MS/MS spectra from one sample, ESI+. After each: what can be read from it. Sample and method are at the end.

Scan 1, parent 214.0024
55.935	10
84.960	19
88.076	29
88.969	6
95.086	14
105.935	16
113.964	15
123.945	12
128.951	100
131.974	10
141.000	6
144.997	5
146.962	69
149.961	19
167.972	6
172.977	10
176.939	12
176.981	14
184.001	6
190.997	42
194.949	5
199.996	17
Probably not a sample metabolite as such: iron adduct ion, FeC6H10N2O3+. (p = 0.88). Eluted at 0.4 min.

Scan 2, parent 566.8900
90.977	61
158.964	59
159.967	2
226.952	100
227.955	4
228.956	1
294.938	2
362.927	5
Reads as inorganic or metal-containing ion. (p = 0.80). Eluted at 0.3 min.

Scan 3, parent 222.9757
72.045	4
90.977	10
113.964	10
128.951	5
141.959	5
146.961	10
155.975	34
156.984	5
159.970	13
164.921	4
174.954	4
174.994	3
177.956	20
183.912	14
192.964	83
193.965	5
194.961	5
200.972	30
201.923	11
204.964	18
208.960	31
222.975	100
Reads as inorganic or metal-containing ion. (p = 0.80). Eluted at 0.4 min.

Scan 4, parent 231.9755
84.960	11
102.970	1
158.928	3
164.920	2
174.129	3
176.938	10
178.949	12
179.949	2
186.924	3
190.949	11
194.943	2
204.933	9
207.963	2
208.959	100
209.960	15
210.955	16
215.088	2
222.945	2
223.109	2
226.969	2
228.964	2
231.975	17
Reads as inorganic or metal-containing ion. (p = 0.80). Eluted at 0.4 min.

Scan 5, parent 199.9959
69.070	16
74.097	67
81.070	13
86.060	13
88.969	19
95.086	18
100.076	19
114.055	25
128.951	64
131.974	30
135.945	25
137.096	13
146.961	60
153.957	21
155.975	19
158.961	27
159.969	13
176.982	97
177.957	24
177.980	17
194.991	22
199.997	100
Reads as inorganic or metal-containing ion. (p = 0.80). Eluted at 0.5 min.

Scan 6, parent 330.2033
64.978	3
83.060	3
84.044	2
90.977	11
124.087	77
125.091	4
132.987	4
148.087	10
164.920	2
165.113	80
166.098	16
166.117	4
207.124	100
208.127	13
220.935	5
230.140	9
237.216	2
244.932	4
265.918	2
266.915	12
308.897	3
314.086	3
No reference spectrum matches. Ranked ion formulas (unconfirmed): C15H28N3O5+ (score 0.18, explains 69%). Eluted at 0.3 min.

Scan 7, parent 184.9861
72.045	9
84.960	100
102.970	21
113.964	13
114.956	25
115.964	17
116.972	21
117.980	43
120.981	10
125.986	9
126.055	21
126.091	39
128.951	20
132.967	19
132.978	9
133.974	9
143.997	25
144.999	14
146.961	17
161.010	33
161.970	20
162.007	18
Reads as inorganic or metal-containing ion. (p = 0.80). Eluted at 0.4 min.

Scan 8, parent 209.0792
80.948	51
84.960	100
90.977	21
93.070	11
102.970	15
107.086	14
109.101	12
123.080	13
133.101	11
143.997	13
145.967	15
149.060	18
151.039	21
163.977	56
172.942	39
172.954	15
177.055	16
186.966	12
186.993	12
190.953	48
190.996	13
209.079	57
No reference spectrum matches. No confident formula. Eluted at 0.3 min.

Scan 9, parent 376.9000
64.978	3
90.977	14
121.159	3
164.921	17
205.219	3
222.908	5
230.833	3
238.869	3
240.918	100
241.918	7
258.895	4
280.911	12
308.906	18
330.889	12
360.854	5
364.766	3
Reads as inorganic or metal-containing ion. (p = 0.80). Eluted at 0.3 min.

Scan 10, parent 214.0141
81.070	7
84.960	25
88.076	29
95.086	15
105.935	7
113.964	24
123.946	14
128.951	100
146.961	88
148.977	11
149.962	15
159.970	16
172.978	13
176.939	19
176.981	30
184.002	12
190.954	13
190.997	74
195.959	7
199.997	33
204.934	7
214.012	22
Reads as inorganic or metal-containing ion. (p = 0.80). Eluted at 0.3 min.

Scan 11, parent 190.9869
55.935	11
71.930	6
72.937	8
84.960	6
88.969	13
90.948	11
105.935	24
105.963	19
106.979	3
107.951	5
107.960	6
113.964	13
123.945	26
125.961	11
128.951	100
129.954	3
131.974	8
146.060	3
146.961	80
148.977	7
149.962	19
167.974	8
Reads as inorganic or metal-containing ion. (p = 0.80). Eluted at 0.4 min.

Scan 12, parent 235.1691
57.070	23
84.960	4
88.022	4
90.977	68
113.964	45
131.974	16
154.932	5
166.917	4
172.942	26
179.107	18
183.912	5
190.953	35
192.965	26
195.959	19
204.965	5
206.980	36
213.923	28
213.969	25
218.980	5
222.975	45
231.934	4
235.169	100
Best ion formula, uncertain: C15H23O2+. A better scan would help confirm this. Some main peaks are unassigned, so the spectrum may be mixed. Eluted at 0.3 min.

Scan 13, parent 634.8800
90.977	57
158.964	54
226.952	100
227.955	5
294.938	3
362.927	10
Reads as inorganic or metal-containing ion. (p = 0.80). Eluted at 0.3 min.

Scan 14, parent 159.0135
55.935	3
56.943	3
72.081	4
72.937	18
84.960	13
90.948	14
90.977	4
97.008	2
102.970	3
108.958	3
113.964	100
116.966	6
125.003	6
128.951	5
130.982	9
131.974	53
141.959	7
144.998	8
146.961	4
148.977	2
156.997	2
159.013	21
Reads as inorganic or metal-containing ion. (p = 0.80). Eluted at 0.4 min.

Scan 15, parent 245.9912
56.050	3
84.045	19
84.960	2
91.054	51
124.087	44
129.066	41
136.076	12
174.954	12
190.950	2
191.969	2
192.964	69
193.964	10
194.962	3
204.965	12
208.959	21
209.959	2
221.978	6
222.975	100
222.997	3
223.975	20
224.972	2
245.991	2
Reads as inorganic or metal-containing ion. (p = 0.80). Eluted at 0.4 min.

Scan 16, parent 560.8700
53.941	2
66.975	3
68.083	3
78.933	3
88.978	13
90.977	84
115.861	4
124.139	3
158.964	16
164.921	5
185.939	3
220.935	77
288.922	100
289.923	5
Reads as inorganic or metal-containing ion. (p = 0.80). Eluted at 0.3 min.

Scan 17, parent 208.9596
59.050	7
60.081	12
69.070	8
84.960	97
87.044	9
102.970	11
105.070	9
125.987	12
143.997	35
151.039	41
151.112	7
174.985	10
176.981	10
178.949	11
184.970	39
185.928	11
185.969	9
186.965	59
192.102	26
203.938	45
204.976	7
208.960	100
Reads as inorganic or metal-containing ion. (p = 0.80). Eluted at 0.5 min.

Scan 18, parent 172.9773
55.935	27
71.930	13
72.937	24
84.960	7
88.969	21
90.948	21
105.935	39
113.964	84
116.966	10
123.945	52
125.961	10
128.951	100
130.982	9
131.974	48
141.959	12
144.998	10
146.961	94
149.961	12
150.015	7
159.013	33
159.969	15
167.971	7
Reads as inorganic or metal-containing ion. (p = 0.80). Eluted at 0.3 min.

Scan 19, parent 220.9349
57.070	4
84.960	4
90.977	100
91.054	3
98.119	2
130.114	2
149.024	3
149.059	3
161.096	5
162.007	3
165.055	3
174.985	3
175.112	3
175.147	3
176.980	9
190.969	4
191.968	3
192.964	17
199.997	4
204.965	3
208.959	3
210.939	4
Reads as inorganic or metal-containing ion. (p = 0.80). Eluted at 0.5 min.

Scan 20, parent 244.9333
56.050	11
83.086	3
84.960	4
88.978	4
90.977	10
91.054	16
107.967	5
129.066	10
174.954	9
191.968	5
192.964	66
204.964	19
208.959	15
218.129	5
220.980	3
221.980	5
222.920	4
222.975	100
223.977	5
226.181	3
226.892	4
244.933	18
Reads as inorganic or metal-containing ion. (p = 0.80). Eluted at 0.3 min.

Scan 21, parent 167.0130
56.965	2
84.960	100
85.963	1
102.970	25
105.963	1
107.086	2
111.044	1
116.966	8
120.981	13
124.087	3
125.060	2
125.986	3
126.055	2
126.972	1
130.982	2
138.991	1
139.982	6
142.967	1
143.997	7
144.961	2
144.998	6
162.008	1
Reads as inorganic or metal-containing ion. (p = 0.80). Eluted at 0.8 min.

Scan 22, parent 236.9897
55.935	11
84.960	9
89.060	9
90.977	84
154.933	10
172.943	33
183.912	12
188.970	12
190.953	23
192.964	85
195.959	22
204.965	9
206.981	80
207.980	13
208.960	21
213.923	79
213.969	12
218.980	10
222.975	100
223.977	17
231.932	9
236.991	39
Reads as inorganic or metal-containing ion. (p = 0.80). Eluted at 0.3 min.

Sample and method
MS platform: Q Exactive
Study design: Data set from a Q Exactive LC-MS/MS study of a cyclic peptide natural product, 94NPD2, which is similar to veraguamides. The runs include the sample, related fraction, blanks and a standard mix; no comparison between biological conditions is designed.
Method: Q Exactive, Vanquish, DDA, positive mode
Run type: blank
Data set: cyclic peptide 94NPD2 - positive mode
